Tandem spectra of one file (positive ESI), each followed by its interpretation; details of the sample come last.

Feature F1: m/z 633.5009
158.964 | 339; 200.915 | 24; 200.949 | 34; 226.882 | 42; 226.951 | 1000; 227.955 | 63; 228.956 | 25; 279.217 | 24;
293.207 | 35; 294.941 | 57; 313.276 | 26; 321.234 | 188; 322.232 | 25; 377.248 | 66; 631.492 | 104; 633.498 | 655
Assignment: Likely inorganic or metal-containing ion. Retention 9.6 min.

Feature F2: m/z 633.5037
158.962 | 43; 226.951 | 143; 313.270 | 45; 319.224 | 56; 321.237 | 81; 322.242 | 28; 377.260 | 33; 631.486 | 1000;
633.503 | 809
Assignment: Best ion formula, uncertain: C39H69O6+. This scan alone may not settle the call. Retention 9.2 min.

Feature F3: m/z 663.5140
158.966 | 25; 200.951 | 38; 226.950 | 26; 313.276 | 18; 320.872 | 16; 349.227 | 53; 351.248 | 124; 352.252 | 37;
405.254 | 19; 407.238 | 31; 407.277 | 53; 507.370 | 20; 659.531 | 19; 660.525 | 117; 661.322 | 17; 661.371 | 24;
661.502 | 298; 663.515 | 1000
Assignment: Best ion formula, uncertain: C38H72NaO7+. This scan alone may not settle the call. Retention 9.1 min.

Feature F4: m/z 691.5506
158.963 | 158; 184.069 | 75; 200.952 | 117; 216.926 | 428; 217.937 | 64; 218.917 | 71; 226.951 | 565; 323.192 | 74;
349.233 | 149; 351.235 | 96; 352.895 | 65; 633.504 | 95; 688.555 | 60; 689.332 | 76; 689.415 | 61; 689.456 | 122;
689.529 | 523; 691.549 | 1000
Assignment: No annotation. Retention 9.5 min.

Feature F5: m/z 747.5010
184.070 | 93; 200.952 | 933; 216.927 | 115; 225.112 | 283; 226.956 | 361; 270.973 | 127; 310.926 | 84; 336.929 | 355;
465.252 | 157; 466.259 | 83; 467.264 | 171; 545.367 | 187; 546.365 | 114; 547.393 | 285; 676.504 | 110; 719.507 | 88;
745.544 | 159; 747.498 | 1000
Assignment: Best ion formula, uncertain: C43H71O10+. This scan alone may not settle the call. Much of the strong signal is not assigned to this ion. Retention 9.1 min.

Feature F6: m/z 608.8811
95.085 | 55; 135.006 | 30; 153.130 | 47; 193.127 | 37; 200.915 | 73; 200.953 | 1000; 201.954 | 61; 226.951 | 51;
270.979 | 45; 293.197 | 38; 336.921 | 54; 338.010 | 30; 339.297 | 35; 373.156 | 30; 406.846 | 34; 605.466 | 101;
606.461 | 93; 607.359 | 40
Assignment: Likely inorganic or metal-containing ion. Retention 9.0 min.

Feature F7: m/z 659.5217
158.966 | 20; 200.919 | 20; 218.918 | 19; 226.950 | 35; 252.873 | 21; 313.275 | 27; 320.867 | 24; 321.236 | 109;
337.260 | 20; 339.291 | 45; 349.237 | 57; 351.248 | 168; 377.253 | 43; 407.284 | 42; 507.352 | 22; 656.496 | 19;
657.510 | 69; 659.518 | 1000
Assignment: Composition C39H72NaO6+; not identified further. This scan alone may not settle the call. Retention 9.2 min.

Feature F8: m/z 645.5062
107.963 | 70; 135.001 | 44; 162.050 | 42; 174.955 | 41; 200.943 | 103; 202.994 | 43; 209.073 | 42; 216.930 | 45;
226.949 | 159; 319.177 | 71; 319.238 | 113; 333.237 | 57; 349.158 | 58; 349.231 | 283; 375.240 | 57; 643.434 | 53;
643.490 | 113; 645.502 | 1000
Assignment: Best ion formula, uncertain: C38H70NaO6+. This scan alone may not settle the call. Retention 9.4 min.

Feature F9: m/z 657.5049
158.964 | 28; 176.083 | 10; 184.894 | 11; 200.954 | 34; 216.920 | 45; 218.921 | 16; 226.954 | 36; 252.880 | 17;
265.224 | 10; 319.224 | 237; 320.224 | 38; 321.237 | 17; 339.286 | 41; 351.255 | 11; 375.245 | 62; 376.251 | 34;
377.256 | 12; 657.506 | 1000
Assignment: Best ion formula, uncertain: C39H70NaO6+. This scan alone may not settle the call. Retention 9.3 min.

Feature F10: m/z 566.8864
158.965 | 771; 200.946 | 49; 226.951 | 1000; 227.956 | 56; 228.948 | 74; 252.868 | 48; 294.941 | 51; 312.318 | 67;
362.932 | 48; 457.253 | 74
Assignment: Likely inorganic or metal-containing ion. Retention 9.4 min.

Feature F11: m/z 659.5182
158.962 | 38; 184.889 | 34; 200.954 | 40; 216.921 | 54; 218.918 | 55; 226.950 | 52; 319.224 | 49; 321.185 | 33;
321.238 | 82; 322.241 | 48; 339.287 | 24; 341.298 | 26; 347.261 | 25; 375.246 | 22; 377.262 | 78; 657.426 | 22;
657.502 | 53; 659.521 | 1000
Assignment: Best ion formula, uncertain: C39H72NaO6+. This scan alone may not settle the call. Retention 9.6 min.

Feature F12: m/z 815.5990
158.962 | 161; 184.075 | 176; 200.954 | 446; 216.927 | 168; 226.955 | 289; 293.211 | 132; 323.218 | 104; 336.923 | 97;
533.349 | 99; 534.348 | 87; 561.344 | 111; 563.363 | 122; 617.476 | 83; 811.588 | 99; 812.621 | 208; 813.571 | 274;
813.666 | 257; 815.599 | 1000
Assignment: Best ion formula, uncertain: C48H84N2O6P+. This scan alone may not settle the call. Retention 9.6 min.

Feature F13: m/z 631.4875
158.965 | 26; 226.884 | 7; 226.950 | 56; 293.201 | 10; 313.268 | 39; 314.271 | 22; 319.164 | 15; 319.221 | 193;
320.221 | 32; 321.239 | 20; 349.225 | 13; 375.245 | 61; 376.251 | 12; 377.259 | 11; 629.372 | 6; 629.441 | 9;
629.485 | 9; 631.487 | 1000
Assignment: Ion C37H68NaO6+, likely [M+Na]+ of C37H68O6; structure open. Retention 9.3 min.

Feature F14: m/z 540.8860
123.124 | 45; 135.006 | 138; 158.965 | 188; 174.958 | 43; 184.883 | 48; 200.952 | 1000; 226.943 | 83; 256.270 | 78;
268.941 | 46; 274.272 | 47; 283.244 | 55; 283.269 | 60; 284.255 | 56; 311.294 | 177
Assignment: Likely inorganic or metal-containing ion. Retention 9.3 min.

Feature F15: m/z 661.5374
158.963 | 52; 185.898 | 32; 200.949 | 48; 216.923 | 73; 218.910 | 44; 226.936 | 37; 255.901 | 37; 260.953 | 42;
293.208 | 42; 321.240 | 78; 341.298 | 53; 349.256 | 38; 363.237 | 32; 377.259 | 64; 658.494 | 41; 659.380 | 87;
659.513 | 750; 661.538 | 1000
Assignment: Best ion formula, uncertain: C36H73N2O8+. This scan alone may not settle the call. Retention 9.5 min.

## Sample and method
Source given for the study: animalia
Instrument: maXis
Preparation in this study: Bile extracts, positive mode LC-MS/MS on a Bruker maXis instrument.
Method: positive mode LC-MS/MS, maXis
Material: bile
Study: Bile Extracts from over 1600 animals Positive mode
